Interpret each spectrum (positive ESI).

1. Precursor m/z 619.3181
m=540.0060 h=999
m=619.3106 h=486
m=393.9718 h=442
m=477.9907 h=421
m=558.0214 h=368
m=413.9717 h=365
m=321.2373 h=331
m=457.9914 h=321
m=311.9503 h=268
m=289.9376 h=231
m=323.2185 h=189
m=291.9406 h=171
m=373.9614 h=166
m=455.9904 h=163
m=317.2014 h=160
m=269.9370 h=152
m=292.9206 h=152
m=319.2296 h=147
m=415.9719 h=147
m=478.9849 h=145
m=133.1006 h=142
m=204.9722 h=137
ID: Fragments with one fitting formula: 133.1006 C10H13+. Retention 6.0 min.

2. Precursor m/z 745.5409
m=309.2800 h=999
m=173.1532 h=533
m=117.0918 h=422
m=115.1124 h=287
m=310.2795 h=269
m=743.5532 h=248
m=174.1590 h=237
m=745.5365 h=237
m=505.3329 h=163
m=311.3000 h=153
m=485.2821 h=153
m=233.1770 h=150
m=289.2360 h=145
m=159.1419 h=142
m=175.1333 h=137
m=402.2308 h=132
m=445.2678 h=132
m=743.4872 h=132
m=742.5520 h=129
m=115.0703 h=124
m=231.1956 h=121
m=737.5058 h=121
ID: Fragments with one fitting formula: 117.0918 C6H13O2+, 115.1124 C7H15O+. Retention 9.3 min.

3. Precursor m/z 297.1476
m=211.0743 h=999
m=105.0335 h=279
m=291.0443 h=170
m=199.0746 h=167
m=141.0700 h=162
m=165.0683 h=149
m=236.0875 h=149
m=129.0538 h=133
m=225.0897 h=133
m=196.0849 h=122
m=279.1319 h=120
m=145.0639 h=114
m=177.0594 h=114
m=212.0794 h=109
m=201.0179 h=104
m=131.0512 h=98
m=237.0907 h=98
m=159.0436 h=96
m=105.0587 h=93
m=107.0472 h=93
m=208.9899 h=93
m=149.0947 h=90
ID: Best ion formula, uncertain: C19H21O3+. Retention 2.8 min.
Assigned peaks: 237.0907: C16H13O2+ (loss of C3H8O); 225.0897: C15H13O2+ (loss of C4H8O); 211.0743: C14H11O2+ (loss of C5H10O); 199.0746: C13H11O2+ (loss of C6H10O); 159.0436: C10H7O2+; 145.0639: C10H9O+; 141.0700: C11H9+; 129.0538: C6H9O3+; 105.0335: C7H5O+

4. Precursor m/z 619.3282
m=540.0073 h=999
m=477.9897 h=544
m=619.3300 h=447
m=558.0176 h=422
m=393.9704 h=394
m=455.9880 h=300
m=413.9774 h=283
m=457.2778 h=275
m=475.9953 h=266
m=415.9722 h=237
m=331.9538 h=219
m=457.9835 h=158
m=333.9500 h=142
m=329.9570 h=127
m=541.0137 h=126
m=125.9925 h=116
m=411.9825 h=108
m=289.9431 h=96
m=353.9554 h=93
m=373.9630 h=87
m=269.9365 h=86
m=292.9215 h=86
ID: Mass differences fit C6H10O5 to 457.2778. Retention 4.5 min.

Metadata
Source: Homo sapiens
Mass spectrometer: maXis
Side: Left
Method: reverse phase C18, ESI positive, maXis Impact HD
Material: face skin swab
Treatment: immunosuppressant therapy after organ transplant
Clinical group: transplant recipients, chronic illness
Time: lab visit
Extract: methanol 100%
Dataset: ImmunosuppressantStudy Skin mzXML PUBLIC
